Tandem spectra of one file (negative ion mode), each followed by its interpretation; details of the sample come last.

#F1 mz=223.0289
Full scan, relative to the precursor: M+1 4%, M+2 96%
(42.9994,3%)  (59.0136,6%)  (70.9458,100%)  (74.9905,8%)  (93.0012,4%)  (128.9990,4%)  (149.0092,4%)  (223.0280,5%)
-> Reads as inorganic or metal-containing ion. This scan alone may not settle the call. Elutes at 8.9 min. Collision energy 35.

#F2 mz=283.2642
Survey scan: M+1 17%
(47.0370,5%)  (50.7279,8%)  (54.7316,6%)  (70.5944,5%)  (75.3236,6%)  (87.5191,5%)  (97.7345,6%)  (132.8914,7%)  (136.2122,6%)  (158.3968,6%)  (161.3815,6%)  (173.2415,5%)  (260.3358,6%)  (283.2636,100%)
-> Ion formula probably C18H35O2-. This scan alone may not settle the call. Elutes at 8.7 min. Collision energy 35.

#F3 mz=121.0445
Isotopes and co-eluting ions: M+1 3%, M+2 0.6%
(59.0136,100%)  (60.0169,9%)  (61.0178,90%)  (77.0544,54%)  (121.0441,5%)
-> Precursor loses CO2 to 77.0544. Formula: undetermined. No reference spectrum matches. Elutes at 8.8 min. Collision energy 35.

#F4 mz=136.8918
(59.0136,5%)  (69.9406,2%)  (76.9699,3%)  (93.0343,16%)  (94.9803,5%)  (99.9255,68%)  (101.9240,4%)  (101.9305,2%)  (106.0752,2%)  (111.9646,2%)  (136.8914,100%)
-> Reads as inorganic or metal-containing ion. This scan alone may not settle the call. Elutes at 8.7 min. Collision energy 35.

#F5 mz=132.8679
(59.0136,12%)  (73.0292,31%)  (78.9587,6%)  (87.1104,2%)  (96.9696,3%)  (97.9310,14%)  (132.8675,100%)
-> Formula: undetermined. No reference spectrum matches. Elutes at 8.8 min. Collision energy 35.

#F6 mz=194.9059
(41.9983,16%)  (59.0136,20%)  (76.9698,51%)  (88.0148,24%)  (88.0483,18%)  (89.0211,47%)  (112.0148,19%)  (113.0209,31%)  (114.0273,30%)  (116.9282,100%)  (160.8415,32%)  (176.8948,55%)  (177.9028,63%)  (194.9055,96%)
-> Precursor loses H2O to 176.8948. Formula: undetermined. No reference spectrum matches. Elutes at 8.8 min. Collision energy 35.

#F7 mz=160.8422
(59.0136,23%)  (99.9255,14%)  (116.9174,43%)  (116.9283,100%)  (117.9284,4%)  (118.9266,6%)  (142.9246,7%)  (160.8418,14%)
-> Reads as inorganic or metal-containing ion. The spectrum may be mixed. Elutes at 8.8 min. Collision energy 35.

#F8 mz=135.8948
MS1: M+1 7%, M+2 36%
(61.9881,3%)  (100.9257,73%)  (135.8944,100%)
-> Reads as inorganic or metal-containing ion. Elutes at 8.9 min. Collision energy 35.

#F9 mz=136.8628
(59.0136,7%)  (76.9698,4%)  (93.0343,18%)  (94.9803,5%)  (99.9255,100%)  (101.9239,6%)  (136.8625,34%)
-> Reads as inorganic or metal-containing ion. The spectrum may be mixed. Elutes at 8.8 min. Collision energy 35.

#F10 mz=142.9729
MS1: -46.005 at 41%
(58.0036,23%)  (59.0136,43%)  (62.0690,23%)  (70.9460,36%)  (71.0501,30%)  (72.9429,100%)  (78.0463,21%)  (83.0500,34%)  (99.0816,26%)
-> Reads as inorganic or metal-containing ion. This scan alone may not settle the call. Elutes at 8.6 min. Collision energy 35.

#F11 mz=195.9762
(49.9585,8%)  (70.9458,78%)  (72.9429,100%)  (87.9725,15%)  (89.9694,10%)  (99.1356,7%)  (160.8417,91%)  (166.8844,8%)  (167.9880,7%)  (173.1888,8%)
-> Reads as inorganic or metal-containing ion. The spectrum may be mixed. Elutes at 8.7 min. Collision energy 35.

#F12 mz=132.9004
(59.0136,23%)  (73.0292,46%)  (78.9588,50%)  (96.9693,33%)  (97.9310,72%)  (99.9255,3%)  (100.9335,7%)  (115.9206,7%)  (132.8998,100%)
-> Formula: undetermined. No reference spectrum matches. Elutes at 8.8 min. Collision energy 35.

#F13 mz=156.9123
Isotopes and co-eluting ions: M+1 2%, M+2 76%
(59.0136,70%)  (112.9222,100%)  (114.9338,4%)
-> Precursor loses CO2 to 112.9222. Formula: undetermined. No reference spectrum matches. Elutes at 8.8 min. Collision energy 35.

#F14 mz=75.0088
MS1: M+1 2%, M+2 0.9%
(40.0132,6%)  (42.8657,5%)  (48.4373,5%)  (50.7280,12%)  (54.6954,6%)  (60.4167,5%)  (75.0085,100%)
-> Composition C2H3O3-; not identified further. This scan alone may not settle the call. Elutes at 8.7 min. Collision energy 35.

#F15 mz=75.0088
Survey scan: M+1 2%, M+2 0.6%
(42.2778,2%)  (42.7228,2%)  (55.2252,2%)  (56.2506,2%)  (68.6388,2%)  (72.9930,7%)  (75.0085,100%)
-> Composition C2H3O3-; not identified further. This scan alone may not settle the call. Elutes at 8.8 min. Collision energy 35.

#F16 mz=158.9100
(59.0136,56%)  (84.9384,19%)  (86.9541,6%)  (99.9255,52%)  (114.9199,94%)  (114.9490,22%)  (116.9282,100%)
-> Reads as inorganic or metal-containing ion. The spectrum may be mixed. Elutes at 8.8 min. Collision energy 35.

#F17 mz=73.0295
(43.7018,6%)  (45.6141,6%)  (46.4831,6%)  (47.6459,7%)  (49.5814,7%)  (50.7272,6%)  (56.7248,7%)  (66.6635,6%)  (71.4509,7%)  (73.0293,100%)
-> Composition C3H5O2-; not identified further. This scan alone may not settle the call. The spectrum may be mixed. Elutes at 8.7 min. Collision energy 35.

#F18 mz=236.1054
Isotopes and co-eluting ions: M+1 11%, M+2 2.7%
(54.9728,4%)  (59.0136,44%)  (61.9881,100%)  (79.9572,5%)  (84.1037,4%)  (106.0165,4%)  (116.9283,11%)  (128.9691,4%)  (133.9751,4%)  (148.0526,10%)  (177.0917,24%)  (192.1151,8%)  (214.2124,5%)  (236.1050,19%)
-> By mass alone: 59.0136 C2H3O2-. Tentative formulas, best first: C9H19NO4P- 0.16. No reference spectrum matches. Elutes at 8.5 min. Collision energy 35.

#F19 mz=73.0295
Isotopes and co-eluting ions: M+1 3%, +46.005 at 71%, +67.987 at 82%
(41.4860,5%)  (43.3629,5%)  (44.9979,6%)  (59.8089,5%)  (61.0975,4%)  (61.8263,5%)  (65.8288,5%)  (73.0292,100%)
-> Composition C3H5O2-; not identified further. This scan alone may not settle the call. Elutes at 8.9 min. Collision energy 35.

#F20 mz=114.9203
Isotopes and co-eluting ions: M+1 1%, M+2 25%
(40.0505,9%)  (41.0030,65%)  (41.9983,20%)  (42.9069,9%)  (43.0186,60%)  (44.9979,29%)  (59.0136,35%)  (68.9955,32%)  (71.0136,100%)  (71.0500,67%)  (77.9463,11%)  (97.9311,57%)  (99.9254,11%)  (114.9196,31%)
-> Formula: undetermined. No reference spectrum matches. Elutes at 8.8 min. Collision energy 35.

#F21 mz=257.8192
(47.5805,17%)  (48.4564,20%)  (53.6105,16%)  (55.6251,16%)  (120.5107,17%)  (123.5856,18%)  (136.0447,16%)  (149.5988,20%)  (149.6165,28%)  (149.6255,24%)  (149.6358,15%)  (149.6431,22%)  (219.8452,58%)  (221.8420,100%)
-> Reads as inorganic or metal-containing ion. This scan alone may not settle the call. Elutes at 8.7 min. Collision energy 35.

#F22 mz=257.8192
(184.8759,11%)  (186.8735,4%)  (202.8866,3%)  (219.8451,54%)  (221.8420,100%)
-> Reads as inorganic or metal-containing ion. Elutes at 8.6 min. Collision energy 35.

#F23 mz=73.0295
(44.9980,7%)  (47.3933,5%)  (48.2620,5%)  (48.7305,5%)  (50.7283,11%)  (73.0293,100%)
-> Composition C3H5O2-; not identified further. This scan alone may not settle the call. The spectrum may be mixed. Elutes at 8.8 min. Collision energy 35.

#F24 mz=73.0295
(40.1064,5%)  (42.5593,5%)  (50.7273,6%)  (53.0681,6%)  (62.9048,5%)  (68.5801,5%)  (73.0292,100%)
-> Composition C3H5O2-; not identified further. This scan alone may not settle the call. The spectrum may be mixed. Elutes at 8.6 min. Collision energy 35.

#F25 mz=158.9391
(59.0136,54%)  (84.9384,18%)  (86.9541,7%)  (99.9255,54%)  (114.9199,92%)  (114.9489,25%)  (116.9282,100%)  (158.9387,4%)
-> Reads as inorganic or metal-containing ion. The spectrum may be mixed. Elutes at 8.8 min. Collision energy 35.

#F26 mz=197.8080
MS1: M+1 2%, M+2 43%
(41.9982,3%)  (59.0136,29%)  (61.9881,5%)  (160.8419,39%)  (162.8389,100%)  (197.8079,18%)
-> Reads as inorganic or metal-containing ion. Elutes at 8.6 min. Collision energy 35.

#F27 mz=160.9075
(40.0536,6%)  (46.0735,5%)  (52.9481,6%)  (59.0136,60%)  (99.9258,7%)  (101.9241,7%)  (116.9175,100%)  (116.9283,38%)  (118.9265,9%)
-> Reads as inorganic or metal-containing ion. The spectrum may be mixed. Elutes at 8.7 min. Collision energy 35.

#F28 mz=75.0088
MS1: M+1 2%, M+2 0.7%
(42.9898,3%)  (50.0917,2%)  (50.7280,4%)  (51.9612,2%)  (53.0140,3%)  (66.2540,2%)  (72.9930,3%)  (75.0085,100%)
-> C2H3O3-; most likely C2H4O3 as [M-H]-. No structure assigned. Elutes at 8.9 min. Collision energy 35.

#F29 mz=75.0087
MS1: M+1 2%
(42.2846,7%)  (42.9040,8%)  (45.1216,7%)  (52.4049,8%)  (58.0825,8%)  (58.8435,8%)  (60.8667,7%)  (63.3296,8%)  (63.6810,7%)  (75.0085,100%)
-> Composition C2H3O3-; not identified further. This scan alone may not settle the call. Elutes at 8.6 min. Collision energy 35.

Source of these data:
Source: Homo sapiens
Instrument: Thermo Orbitrap Fusion Lumos Tribrid
Preparation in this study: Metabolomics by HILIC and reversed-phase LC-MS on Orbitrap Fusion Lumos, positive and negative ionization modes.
This injection: method: HILIC negative mode; health: leukemia, short-term responder to CD19 CAR T therapy; material: CAR-T cells; treatment: untreated control
Dataset: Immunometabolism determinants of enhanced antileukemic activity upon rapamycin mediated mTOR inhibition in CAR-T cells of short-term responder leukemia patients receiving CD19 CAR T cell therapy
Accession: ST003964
